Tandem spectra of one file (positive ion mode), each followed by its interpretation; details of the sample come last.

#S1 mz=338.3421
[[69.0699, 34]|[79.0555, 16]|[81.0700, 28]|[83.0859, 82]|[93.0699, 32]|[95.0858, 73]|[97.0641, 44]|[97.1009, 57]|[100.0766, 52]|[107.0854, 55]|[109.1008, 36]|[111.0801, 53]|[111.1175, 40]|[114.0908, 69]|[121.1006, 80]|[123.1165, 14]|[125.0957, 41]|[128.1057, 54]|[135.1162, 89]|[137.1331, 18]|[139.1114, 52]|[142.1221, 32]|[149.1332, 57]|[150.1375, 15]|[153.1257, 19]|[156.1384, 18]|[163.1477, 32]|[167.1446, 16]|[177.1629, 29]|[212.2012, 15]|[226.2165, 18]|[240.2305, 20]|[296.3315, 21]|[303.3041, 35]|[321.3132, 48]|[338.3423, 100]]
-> C22H44NO+; most likely C22H43NO as [M+H]+. No structure assigned. (p = 0.96). tR 551 s.

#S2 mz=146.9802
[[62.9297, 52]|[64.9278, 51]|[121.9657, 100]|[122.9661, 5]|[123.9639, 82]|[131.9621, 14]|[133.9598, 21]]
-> Reads as inorganic or metal-containing ion. (p = 0.80). tR 731 s.

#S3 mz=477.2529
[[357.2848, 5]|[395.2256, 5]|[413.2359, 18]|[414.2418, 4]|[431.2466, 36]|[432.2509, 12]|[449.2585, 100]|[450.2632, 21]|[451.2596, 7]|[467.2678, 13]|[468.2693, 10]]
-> Tentative formulas, best first: C24H37N4O4S+ (score 0.21, explains 60%). Neutral losses: CH2O2 to 431.2466, CH2O2 + H2O to 413.2359. tR 359 s.

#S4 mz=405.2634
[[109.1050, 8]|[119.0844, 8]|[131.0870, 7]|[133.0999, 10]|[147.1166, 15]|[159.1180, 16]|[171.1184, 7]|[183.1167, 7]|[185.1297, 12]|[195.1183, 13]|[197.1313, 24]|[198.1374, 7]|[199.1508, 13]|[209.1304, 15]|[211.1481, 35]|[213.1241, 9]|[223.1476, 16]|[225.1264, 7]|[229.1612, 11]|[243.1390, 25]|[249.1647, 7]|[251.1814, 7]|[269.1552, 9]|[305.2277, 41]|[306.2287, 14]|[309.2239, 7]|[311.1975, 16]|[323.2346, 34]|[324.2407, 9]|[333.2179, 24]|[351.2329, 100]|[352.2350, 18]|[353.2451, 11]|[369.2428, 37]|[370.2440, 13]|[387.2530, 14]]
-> Tentative composition C24H37O5+. A better scan would help confirm this. tR 278 s.

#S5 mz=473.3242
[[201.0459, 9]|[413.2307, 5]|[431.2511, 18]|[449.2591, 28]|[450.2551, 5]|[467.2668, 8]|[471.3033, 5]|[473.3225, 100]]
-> Tentative composition C27H46NaO5+. A better scan would help confirm this. tR 366 s.

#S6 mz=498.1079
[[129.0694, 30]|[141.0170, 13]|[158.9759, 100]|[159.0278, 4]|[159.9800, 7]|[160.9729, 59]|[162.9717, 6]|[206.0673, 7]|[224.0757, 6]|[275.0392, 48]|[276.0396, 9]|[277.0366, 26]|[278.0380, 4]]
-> Tentative composition C23H26Cl2NO7+. (p = 0.59). tR 331 s.
Candidates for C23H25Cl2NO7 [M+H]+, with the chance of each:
  CN(OC1OC(C(=O)O)C(O)C(O)C1O)C1CCC(c2ccc(Cl)c(Cl)c2)c2ccccc21 9%
  CON(C1CCC(c2ccc(Cl)c(Cl)c2)c2ccccc21)C1OC(C(=O)O)C(O)C(O)C1O (in silico) 7%
  other 84%

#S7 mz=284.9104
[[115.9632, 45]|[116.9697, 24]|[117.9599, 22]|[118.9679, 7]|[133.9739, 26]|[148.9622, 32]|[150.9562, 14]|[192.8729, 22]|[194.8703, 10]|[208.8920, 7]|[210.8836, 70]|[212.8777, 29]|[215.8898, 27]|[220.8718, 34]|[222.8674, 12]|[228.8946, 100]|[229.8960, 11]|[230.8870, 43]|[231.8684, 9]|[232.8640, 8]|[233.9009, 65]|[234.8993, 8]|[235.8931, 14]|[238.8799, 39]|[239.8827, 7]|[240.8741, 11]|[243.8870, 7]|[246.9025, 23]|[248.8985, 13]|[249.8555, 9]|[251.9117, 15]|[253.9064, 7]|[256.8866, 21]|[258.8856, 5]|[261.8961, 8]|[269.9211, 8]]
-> Reads as inorganic or metal-containing ion. (p = 0.80). tR 644 s.

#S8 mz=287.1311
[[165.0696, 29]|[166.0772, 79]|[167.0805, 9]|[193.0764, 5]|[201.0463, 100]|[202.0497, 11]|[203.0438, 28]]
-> Likely 1-[(4-Chlorophenyl)phenylmethyl]piperazine, Clc1ccc(C(c2ccccc2)N2CCNCC2)cc1 (C17H19ClN2, [M+H]+). (p = 0.86). tR 273 s.
Candidates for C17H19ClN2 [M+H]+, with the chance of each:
  1-[(4-Chlorophenyl)phenylmethyl]piperazine, Clc1ccc(C(c2ccccc2)N2CCNCC2)cc1 86%
  other 14%

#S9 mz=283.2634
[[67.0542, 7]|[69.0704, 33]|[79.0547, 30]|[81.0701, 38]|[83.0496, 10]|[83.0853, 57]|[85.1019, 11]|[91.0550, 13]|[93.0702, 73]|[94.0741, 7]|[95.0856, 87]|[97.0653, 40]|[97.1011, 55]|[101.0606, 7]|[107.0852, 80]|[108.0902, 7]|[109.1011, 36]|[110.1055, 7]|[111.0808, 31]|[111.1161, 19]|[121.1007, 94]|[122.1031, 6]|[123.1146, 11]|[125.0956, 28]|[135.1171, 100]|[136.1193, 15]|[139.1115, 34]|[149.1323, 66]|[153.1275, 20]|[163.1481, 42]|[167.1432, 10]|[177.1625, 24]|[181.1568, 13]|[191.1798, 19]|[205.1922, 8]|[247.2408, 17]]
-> C18H35O2+; most likely C18H34O2 as [M+H]+. No structure assigned. (p = 0.86). tR 428 s.

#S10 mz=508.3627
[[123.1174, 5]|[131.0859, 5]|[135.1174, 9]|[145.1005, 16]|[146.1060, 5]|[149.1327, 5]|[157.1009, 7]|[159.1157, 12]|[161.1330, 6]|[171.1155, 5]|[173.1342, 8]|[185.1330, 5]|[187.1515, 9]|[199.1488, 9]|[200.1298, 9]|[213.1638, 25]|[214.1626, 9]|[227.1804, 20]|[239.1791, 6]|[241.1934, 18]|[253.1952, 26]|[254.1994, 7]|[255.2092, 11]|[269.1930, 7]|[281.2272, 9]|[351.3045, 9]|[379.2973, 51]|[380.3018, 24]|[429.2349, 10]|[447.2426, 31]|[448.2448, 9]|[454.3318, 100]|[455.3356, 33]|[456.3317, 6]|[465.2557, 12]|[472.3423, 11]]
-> C29H50NO6+; most likely C29H49NO6 as [M+H]+. No structure assigned. tR 333 s.

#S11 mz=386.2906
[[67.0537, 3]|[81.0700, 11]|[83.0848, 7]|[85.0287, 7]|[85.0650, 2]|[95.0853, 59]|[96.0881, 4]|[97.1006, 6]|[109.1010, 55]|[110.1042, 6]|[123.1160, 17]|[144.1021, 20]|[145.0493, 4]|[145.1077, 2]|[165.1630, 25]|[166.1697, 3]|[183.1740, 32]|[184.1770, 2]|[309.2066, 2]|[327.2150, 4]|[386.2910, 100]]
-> C21H40NO5+; most likely C21H39NO5 as [M+H]+. No structure assigned. (p = 0.85). tR 326 s.

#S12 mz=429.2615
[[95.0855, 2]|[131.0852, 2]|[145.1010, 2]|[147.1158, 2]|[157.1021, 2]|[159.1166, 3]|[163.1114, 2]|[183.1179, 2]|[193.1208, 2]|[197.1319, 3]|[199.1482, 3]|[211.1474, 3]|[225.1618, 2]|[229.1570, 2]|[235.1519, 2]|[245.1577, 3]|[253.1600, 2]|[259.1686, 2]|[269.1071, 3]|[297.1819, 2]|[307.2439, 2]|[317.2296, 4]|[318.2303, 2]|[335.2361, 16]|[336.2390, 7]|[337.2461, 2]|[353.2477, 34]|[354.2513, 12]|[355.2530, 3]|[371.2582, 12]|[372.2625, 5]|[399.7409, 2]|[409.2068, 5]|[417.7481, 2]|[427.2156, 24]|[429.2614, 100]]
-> Tentatively 7-Ketodeoxycholic acid, CC(CCC(=O)O)C1CCC2C3C(=O)CC4CC(O)CCC4(C)C3CC(O)C12C (C24H38O5, [M+Na]+). (p = 0.55). tR 291 s.
Candidates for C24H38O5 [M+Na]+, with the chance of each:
  7-Ketodeoxycholic acid, CC(CCC(=O)O)C1CCC2C3C(=O)CC4CC(O)CCC4(C)C3CC(O)C12C 55%
  CC(CCC(=O)O)C1CCC2C3C(=O)C(O)C4CC(O)CCC4(C)C3CCC12C 7%
  CC(CCC(=O)O)C1CCC2C3C(=O)CC4CC(O)CCC4(C)C3C(O)CC12C 6%
  other 32%

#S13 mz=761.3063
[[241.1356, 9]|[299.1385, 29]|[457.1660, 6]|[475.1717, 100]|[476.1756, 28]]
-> Tentatively C=CC1=C(C)C(=Cc2[nH]c(Cc3[nH]c(C=C4NC(=O)C(C)=C4C=C)c(C)c3CCC(=O)O)c(CCC(=O)OC3C(O)OC(C(=O)O)C(O)C3O)c2C)NC1=O or a related isomer (C39H44N4O12, [M+H]+). (p = 0.52). tR 342 s.
Candidates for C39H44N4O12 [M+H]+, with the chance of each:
  Bilirubin glucuronide, C=CC1=C(C)C(=Cc2[nH]c(Cc3[nH]c(C=C4NC(=O)C(C)=C4C=C)c(C)c3CCC(=O)O)c(CCC(=O)OC3OC(C(=O)O)C(O)C(O)C3O)c2C)NC1=O 22%
  mono(glucosyluronic acid)bilirubin, C=CC1=C(C)C(=Cc2[nH]c(Cc3[nH]c(C=C4NC(=O)C(C)=C4C=C)c(C)c3CCC(=O)OC3OC(C(=O)O)C(O)C(O)C3O)c(CCC(=O)O)c2C)NC1=O 13%
  C=CC1=C(C)C(=Cc2[nH]c(Cc3[nH]c(C=C4NC(=O)C(C)=C4C=C)c(C)c3CCC(=O)O)c(CCC(=O)OC3C(O)OC(C(=O)O)C(O)C3O)c2C)NC1=O 12%
  C=CC1=C(C)C(=Cc2[nH]c(Cc3[nH]c(C=C4NC(=O)C(C)=C4C=C)c(C)c3CCC(=O)OC3C(O)C(O)OC(C(=O)O)C3O)c(CCC(=O)O)c2C)NC1=O 4%
  C=CC1=C(C)C(=Cc2[nH]c(Cc3[nH]c(C=C4NC(=O)C(C)=C4C=C)c(C)c3CCC(=O)O)c(CCC(=O)OC3C(O)C(O)OC(C(=O)O)C3O)c2C)NC1=O 3%
  other 46%

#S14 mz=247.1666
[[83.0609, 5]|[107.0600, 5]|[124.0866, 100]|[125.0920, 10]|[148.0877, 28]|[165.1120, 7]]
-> Tentative composition C12H19N6+. (p = 0.74). tR 732 s.

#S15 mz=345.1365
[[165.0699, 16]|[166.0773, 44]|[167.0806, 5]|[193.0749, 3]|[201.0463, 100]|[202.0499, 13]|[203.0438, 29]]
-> Likely De(carboxymethoxy) cetirizine acetic acid, O=C(O)CN1CCN(C(c2ccccc2)c2ccc(Cl)cc2)CC1 (C19H21ClN2O2, [M+H]+). (p = 0.78). tR 271 s.
Candidates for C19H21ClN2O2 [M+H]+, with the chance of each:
  De(carboxymethoxy) cetirizine acetic acid, O=C(O)CN1CCN(C(c2ccccc2)c2ccc(Cl)cc2)CC1 78%
  other 22%

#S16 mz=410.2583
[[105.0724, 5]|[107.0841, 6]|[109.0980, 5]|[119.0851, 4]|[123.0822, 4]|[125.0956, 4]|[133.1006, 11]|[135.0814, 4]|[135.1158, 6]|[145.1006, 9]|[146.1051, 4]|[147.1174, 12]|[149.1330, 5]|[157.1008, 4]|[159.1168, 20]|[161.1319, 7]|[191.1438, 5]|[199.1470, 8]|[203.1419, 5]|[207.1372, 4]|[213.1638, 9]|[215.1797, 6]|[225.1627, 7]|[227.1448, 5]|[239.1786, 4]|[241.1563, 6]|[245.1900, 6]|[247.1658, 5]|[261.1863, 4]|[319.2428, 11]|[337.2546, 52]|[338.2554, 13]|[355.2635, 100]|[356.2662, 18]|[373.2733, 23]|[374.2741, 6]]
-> Fragments with one fitting formula: 161.1319 C12H17+, 159.1168 C12H15+, 145.1006 C11H13+, 133.1006 C10H13+. tR 335 s.

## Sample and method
Organism or sample type: Homo sapiens
Instrument: impact
Sample metadata: clinical group: Crohn's disease; material: feces; treatment: surgery (ileocolonic resection or colectomy)
Dataset: SEED Grants - IBD Fecal
Keywords: GNPS, IBD, Fecal, Metabolomics
Repository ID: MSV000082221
